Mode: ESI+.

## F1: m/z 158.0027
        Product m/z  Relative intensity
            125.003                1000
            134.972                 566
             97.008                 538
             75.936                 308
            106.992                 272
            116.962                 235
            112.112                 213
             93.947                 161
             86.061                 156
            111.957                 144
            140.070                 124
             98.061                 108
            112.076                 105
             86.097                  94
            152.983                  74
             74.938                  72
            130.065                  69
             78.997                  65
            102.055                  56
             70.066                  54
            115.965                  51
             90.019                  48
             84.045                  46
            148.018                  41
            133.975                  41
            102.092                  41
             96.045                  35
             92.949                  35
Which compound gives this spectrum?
No confident formula. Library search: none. tR 955 s.

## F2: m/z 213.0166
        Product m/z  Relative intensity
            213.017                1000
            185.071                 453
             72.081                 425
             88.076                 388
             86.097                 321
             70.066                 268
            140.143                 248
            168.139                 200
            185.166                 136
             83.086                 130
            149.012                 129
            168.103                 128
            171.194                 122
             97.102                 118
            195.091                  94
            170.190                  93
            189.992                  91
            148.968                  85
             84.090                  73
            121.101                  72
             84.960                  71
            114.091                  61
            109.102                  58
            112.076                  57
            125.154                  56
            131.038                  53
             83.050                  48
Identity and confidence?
No confident formula. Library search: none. tR 951 s.

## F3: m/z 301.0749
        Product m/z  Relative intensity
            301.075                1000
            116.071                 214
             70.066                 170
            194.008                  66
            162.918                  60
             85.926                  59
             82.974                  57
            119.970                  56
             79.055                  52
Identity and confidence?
Ion formula probably C14H13N4O2S+. A better scan would help confirm this. tR 957 s.

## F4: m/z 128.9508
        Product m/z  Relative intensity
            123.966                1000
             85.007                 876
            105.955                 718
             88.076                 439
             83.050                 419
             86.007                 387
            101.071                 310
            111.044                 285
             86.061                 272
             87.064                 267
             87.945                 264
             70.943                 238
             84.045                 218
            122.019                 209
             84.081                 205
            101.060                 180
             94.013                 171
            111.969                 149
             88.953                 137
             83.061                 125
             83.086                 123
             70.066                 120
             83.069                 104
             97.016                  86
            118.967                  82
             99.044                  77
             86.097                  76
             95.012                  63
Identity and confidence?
No confident formula. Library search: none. tR 951 s.

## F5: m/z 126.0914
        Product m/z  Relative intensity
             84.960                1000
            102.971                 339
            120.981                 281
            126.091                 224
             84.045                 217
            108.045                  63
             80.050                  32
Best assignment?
The ion is C7H12NO+. A better scan would help confirm this. Much of the strong signal is not assigned to this ion. tR 957 s.

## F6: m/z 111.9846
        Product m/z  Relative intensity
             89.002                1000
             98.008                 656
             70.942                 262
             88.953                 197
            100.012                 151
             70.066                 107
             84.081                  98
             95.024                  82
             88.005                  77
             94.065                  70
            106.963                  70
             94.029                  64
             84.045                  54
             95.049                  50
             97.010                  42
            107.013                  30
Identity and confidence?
No confident formula. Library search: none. tR 957 s.

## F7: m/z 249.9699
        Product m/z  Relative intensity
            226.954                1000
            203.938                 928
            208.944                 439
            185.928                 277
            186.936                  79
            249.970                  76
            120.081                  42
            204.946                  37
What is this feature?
Likely inorganic or metal-containing ion. tR 959 s.

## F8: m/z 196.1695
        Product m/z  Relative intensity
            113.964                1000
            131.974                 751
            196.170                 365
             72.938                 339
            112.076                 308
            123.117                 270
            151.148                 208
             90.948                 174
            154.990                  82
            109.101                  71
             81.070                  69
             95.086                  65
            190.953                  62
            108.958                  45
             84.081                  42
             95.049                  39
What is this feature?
Ion formula probably C12H22NO+. Much of the strong signal is not assigned to this ion. tR 953 s.

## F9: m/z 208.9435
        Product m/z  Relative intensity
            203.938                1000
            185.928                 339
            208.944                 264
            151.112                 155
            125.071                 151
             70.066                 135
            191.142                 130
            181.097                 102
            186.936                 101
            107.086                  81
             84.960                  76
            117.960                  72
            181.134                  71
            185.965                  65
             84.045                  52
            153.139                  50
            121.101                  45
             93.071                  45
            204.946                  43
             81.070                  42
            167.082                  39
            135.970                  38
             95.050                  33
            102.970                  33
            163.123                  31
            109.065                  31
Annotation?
Likely iron adduct ion: FeC3H7NO4S+. tR 960 s.

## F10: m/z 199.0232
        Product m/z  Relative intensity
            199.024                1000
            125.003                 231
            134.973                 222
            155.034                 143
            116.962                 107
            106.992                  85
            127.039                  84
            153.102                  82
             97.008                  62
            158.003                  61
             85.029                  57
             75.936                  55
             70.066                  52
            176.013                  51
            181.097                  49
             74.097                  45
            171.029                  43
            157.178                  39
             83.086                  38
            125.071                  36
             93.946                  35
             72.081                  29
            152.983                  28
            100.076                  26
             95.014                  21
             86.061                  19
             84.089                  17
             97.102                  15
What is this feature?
Losses from the precursor: CO to 171.029, CO2 to 155.034. By mass alone: 171.029 C7H7O5+, 155.034 C7H7O4+, 127.039 C6H7O3+, 85.029 C4H5O2+. No confident formula. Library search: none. tR 953 s.

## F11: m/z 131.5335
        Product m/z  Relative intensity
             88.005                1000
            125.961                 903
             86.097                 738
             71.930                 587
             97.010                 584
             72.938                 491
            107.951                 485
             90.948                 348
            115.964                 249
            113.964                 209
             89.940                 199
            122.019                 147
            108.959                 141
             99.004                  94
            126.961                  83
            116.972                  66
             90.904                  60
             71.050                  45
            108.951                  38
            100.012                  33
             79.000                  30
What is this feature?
Likely inorganic or metal-containing ion. A better scan would help confirm this. tR 958 s.

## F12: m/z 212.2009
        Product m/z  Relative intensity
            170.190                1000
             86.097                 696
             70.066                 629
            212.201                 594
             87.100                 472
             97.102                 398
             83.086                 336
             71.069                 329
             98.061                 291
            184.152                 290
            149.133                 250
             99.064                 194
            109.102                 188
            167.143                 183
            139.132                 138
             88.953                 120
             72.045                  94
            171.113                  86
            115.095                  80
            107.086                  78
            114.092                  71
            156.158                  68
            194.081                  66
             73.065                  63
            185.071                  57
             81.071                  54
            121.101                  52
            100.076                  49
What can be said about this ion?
Ion C13H26NO+, likely [M+H]+ of C13H25NO; structure open. tR 950 s.
Possible structures for C13H25NO [M+H]+ (probability): N-undec-10-enylacetamide, C=CCCCCCCCCCNC(C)=O 31%; something else 69%
Peak formulas, by exact mass: 70.066 C4H8N+ (loss of C9H18O); 72.045 C3H6NO+ (loss of C10H20); 73.065 C4H9O+ (loss of C9H17N); 81.071 C6H9+ (loss of C7H17NO); 83.086 C6H11+ (loss of C7H15NO); 86.097 C5H12N+ (loss of C8H14O); 97.102 C7H13+ (loss of C6H13NO); 98.061 C5H8NO+ (loss of C8H18); 100.076 C5H10NO+ (loss of C8H16); 107.086 C8H11+ (loss of C5H15NO); 109.102 C8H13+ (loss of C5H13NO); 114.092 C6H12NO+ (loss of C7H14); 149.133 C11H17+ (loss of C2H9NO); 167.143 C11H19O+ (loss of C2H7N); 170.190 C11H24N+ (loss of C2H2O); 212.201 C13H26NO+ (precursor)

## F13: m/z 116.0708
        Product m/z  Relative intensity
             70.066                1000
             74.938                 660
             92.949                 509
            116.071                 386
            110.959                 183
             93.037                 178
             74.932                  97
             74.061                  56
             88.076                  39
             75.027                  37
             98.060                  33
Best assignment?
Likely Proline, O=C(O)C1CCCN1 (C5H9NO2, [M+H]+). tR 956 s.

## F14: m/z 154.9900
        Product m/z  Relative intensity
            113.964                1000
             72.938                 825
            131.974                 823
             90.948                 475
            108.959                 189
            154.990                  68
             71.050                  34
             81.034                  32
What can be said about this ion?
Likely inorganic or metal-containing ion. tR 960 s.

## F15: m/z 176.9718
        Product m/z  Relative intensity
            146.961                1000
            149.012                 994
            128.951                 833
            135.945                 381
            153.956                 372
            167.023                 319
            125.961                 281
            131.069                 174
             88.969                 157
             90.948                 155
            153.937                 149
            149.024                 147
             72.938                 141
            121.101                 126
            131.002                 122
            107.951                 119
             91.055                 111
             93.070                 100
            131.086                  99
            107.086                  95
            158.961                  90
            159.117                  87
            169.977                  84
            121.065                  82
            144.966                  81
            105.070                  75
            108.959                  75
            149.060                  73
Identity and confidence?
Likely iron adduct ion: FeC4H6N2ONa+. tR 955 s.

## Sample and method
Instrument: Q Exactive
Study design: Streptomyces species, including clavulanic acid producers, were grown on solid media and extracted with methanol (M) or PBS. Extracts were compared by untargeted LC-MS/MS to link metabolites to biosynthetic gene clusters. Runs include overexpression and knockout strains versus wild type, several media, environmental samples, media controls and blanks.
Sample metadata: run type: medium control; medium: YMS; extract: methanol
Dataset: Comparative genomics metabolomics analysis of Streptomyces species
